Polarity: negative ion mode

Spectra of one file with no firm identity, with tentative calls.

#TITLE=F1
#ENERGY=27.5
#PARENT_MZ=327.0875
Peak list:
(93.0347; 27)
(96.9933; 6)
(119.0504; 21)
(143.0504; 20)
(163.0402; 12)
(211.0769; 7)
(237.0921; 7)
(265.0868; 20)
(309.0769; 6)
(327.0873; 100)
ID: [M-H]- of C18H16O6; a weak lead is 2,4-bis(4-hydroxyphenyl)cyclobutane-1,3-dicarboxylic acid, O=C(O)C1C(c2ccc(O)cc2)C(C(=O)O)C1c1ccc(O)cc1 or something close to it.
Ranked candidates for C18H16O6 [M-H]-: 2,4-bis(4-hydroxyphenyl)cyclobutane-1,3-dicarboxylic acid, O=C(O)C1C(c2ccc(O)cc2)C(C(=O)O)C1c1ccc(O)cc1: 38% | O=C(O)C1C(C(=O)O)C(c2ccc(O)cc2)C1c1ccc(O)cc1: 10% | 2,4-bis(2-hydroxyphenyl)cyclobutane-1,3-dicarboxylic acid, O=C(O)C1C(c2ccccc2O)C(C(=O)O)C1c1ccccc1O: 3% | not listed: 49%
Annotated peaks: 93.0347 = C6H5O- | 96.9933 = C4HO3- | 119.0504 = C8H7O- | 143.0504 = C10H7O- | 163.0402 = C9H7O3- | 211.0769 = C14H11O2- | 237.0921 = C16H13O2- (C2H2O4 lost) | 265.0868 = C17H13O3- (CH2O3 lost) | 309.0769 = C18H13O5- (H2O lost) | 327.0873 = C18H15O6- precursor

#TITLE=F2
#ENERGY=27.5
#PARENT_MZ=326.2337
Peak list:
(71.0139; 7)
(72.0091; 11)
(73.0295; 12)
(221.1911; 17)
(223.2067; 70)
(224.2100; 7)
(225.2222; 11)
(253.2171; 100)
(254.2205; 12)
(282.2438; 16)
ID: Ion formula probably C18H32NO4-.
Annotated peaks: 71.0139 = C3H3O2- | 72.0091 = C2H2NO2- | 73.0295 = C3H5O2- | 221.1911 = C15H25O- | 223.2067 = C15H27O- | 225.2222 = C15H29O- | 253.2171 = C16H29O2- (C2H3NO2 lost) | 282.2438 = C17H32NO2- (CO2 lost)

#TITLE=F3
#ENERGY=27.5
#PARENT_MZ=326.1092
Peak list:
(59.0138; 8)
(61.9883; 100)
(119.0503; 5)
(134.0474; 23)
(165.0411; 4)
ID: Ranked ion formulas (unconfirmed): C11H20NO10- (score 0.70, explains 77%); C12H16N5O6- (score 0.08, explains 100%). If C11H20NO10-: peaks explained: 165.0411 C5H9O6-, 119.0503 C8H7O-, 59.0138 C2H3O2-. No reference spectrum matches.

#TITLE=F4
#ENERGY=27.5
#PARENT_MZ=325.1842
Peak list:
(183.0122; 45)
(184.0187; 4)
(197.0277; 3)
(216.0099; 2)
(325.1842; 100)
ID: [M-H]- of C18H30O3S; a weak lead is 4-dodecan-6-ylbenzenesulfonic acid, CCCCCCC(CCCCC)c1ccc(S(=O)(=O)O)cc1 or something close to it. Likely class: Benzene and substituted derivatives.
Ranked candidates for C18H30O3S [M-H]-: 4-dodecan-3-ylbenzenesulfonic acid, CCCCCCCCCC(CC)c1ccc(S(=O)(=O)O)cc1: 30% | 4-dodecan-2-ylbenzenesulfonic acid, CCCCCCCCCCC(C)c1ccc(S(=O)(=O)O)cc1: 9% | 4-dodecan-6-ylbenzenesulfonic acid, CCCCCCC(CCCCC)c1ccc(S(=O)(=O)O)cc1: 3% | 4-(4,6,8-trimethylnonan-3-yl)benzenesulfonic acid, CCC(c1ccc(S(=O)(=O)O)cc1)C(C)CC(C)CC(C)C: 3% | not listed: 55%
Annotated peaks: 183.0122 = C8H7O3S- | 197.0277 = C9H9O3S- | 325.1842 = C18H29O3S- precursor

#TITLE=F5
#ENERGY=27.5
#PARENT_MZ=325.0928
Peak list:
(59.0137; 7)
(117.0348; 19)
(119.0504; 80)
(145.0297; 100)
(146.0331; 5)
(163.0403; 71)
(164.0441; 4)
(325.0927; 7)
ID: [M-H]- of C15H18O8; a weak lead is O=C(C=Cc1ccc(O)cc1)OC1C(O)OC(CO)C(O)C1O or something close to it. Likely class: Cinnamic acids and derivatives.
Ranked candidates for C15H18O8 [M-H]-: O=C(C=Cc1ccc(O)cc1)OC1C(O)OC(CO)C(O)C1O: 22% | O=C(C=Cc1ccc(O)cc1)OC1C(CO)OC(O)C(O)C1O: 3% | not listed: 75%
Annotated peaks: 59.0137 = C2H3O2- | 117.0348 = C8H5O- | 119.0504 = C8H7O- | 145.0297 = C9H5O2- | 163.0403 = C9H7O3- | 325.0927 = C15H17O8- precursor

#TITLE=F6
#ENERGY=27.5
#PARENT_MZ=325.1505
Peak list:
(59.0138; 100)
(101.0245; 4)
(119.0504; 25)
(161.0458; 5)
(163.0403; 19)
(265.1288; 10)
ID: Likely formula C11H22O7 ([M+CH3COO]-, ion C13H25O9-).
Annotated peaks: 59.0138 = C2H3O2- | 101.0245 = C4H5O3- | 119.0504 = C8H7O- | 161.0458 = C6H9O5- | 163.0403 = C9H7O3- | 265.1288 = C11H21O7- (C2H4O2 lost)

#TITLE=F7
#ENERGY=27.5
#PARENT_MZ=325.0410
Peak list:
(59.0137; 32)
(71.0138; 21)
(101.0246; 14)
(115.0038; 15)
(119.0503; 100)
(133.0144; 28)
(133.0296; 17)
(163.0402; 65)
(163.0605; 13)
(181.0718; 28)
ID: Ranked ion formulas (unconfirmed): C10H13O12- (score 0.87, explains 93%); C11H17O7S2- (score 0.09, explains 93%). If right, neutral C10H14O12, [M-H]-. If C10H13O12-: main product ions: 163.0605 C6H11O5-, 133.0296 C8H5O2-, 133.0144 C4H5O5-, 115.0038 C4H3O4-, 101.0246 C4H5O3-, 71.0138 C3H3O2-, 59.0137 C2H3O2-. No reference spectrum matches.

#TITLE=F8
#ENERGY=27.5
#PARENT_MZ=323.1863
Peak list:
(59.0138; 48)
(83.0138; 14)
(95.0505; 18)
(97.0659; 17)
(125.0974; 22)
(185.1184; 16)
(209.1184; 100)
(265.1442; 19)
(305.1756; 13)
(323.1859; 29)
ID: A weak lead: FA 18:4;O3, C18H28O5, [M-H]-.
Annotated peaks: 59.0138 = C2H3O2- | 83.0138 = C4H3O2- | 95.0505 = C6H7O- | 97.0659 = C6H9O- | 125.0974 = C8H13O- | 185.1184 = C10H17O3- | 209.1184 = C12H17O3- | 265.1442 = C15H21O4- (C3H6O lost) | 305.1756 = C18H25O4- (H2O lost) | 323.1859 = C18H27O5- precursor

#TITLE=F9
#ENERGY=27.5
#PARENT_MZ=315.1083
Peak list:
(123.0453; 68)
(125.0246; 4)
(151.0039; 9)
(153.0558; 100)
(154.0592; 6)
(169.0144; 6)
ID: [M-H]- of C14H20O8; a weak lead is Cimidahurinine, OCCc1ccc(O)c(OC2OC(CO)C(O)C(O)C2O)c1 or something close to it. Likely class: Organooxygen compounds.
Ranked candidates for C14H20O8 [M-H]-: 2-Hydroxy-4-(2-hydroxyethyl)phenyl-beta-D-glucopyranoside, OCCc1ccc(OC2OC(CO)C(O)C(O)C2O)c(O)c1: 10% | Cimidahurinine, OCCc1ccc(O)c(OC2OC(CO)C(O)C(O)C2O)c1: 5% | not listed: 85%
Annotated peaks: 123.0453 = C7H7O2- | 125.0246 = C6H5O3- | 153.0558 = C8H9O3- | 169.0144 = C7H5O5-

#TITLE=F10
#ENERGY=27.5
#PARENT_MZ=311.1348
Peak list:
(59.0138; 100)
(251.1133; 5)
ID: Likely formula C10H20O7 ([M+CH3COO]-, ion C12H23O9-).
Annotated peaks: 59.0138 = C2H3O2- | 251.1133 = C10H19O7- (C2H4O2 lost)

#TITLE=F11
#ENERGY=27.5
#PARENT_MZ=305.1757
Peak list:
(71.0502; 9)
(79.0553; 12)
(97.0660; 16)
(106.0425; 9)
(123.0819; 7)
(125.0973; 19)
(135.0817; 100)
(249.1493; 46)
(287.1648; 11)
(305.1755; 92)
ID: A weak lead: FA 18:5;O2, C18H26O4, [M-H]-.
Annotated peaks: 71.0502 = C4H7O- | 79.0553 = C6H7- | 97.0660 = C6H9O- | 123.0819 = C8H11O- | 125.0973 = C8H13O- | 135.0817 = C9H11O- | 249.1493 = C15H21O3- (C3H4O lost) | 287.1648 = C18H23O3- (H2O lost) | 305.1755 = C18H25O4- precursor

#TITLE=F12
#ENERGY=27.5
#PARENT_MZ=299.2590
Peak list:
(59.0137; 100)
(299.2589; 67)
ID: Likely formula C18H36O3 ([M-H]-, ion C18H35O3-).
Ranked candidates for C18H36O3 [M-H]-: 3-hydroxyoctadecanoate, CCCCCCCCCCCCCCCC(O)CC(=O)O: 47% | not listed: 53%
Annotated peaks: 59.0137 = C2H3O2- | 299.2589 = C18H35O3- precursor

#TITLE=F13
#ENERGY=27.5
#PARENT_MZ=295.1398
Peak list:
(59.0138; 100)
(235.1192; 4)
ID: Likely formula C10H20O6 ([M+CH3COO]-, ion C12H23O8-).
Annotated peaks: 59.0138 = C2H3O2- | 235.1192 = C10H19O6- (C2H4O2 lost)

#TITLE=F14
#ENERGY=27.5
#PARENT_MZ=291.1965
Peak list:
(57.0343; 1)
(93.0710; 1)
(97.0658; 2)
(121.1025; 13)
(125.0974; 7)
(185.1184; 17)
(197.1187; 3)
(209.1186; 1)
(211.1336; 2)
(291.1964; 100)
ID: Probably FA 18:4;O, C18H28O3, as [M-H]-.
Annotated peaks: 57.0343 = C3H5O- | 93.0710 = C7H9- | 97.0658 = C6H9O- | 121.1025 = C9H13- | 125.0974 = C8H13O- | 185.1184 = C10H17O3- | 197.1187 = C11H17O3- (C7H10 lost) | 209.1186 = C12H17O3- (C6H10 lost) | 211.1336 = C12H19O3- (C6H8 lost) | 291.1964 = C18H27O3- precursor

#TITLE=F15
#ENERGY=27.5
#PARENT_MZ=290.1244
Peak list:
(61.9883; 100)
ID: Ion formula probably C12H20NO7-.
